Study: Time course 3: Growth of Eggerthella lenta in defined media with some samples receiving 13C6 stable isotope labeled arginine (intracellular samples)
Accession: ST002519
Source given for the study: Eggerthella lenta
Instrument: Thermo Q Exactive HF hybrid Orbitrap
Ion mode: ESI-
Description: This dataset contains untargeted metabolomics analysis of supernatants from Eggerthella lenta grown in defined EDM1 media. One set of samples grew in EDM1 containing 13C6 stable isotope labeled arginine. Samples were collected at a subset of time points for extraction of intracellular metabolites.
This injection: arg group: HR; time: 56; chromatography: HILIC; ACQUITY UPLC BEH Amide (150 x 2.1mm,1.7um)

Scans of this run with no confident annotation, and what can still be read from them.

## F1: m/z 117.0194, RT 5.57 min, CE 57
strong (>30%): 73.0295 [C3H5O2-] 99.9258
medium (5-30%): 117.0193 [precursor] 99.0089 [C4H3O3-]
What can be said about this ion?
Likely Succinic acid, O=C(O)CCC(=O)O (C4H6O4, [M-H]-). Confidence 0.75.
Candidates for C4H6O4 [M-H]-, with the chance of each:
- 75% Succinic acid, O=C(O)CCC(=O)O
- 25% not listed

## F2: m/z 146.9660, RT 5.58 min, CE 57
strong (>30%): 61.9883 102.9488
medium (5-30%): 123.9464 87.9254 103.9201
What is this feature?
Reads as inorganic or metal-containing ion. Confidence 0.80. The spectrum may be mixed.

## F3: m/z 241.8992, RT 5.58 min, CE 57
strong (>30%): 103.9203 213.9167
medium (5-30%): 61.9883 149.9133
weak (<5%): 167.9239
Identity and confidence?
Reads as inorganic or metal-containing ion. Confidence 0.80.

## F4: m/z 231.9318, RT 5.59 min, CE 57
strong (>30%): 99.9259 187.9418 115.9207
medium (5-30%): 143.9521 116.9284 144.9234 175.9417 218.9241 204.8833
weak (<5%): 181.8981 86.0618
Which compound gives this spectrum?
Reads as inorganic or metal-containing ion. Confidence 0.80.

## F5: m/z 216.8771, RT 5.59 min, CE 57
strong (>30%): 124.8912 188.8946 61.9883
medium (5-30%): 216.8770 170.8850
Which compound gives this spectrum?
Reads as inorganic or metal-containing ion. Confidence 0.80.

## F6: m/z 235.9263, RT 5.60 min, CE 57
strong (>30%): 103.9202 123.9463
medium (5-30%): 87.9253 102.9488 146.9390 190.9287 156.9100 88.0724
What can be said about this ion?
Reads as inorganic or metal-containing ion. Confidence 0.80.

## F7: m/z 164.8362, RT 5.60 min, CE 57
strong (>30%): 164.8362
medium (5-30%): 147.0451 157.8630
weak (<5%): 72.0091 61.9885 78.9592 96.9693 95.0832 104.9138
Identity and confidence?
Reads as inorganic or metal-containing ion. Confidence 0.80.

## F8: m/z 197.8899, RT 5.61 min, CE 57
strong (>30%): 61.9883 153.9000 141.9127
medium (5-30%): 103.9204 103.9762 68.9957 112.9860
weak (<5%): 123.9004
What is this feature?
Reads as inorganic or metal-containing ion. Confidence 0.80.

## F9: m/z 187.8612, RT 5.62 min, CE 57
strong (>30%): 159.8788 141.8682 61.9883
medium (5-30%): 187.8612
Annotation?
Reads as inorganic or metal-containing ion. Confidence 0.80.

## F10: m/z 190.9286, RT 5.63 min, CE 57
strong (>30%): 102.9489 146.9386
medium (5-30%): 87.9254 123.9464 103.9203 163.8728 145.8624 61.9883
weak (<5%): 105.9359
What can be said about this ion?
Reads as inorganic or metal-containing ion. Confidence 0.80.

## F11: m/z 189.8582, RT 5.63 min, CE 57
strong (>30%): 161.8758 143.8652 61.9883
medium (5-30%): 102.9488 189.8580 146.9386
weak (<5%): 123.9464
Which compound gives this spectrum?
Reads as inorganic or metal-containing ion. Confidence 0.80.

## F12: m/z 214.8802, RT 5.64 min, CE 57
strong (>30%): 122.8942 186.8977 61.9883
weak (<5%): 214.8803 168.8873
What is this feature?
Reads as inorganic or metal-containing ion. Confidence 0.80.

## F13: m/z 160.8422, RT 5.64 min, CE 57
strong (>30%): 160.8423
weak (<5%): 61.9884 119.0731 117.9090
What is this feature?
Reads as inorganic or metal-containing ion. This scan alone may not settle the call. Confidence 0.78.

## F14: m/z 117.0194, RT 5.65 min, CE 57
strong (>30%): 73.0295 [C3H5O2-] 99.9259
medium (5-30%): 117.0193 [precursor] 99.0089 [C4H3O3-]
What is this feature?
Likely Succinic acid, O=C(O)CCC(=O)O (C4H6O4, [M-H]-). Confidence 0.75.
Candidates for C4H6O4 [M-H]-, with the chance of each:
- 75% Succinic acid, O=C(O)CCC(=O)O
- 25% not listed

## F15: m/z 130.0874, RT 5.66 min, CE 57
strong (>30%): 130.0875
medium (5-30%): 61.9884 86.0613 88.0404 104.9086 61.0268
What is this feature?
Ion formula C6H12NO2-; adduct and structure open.
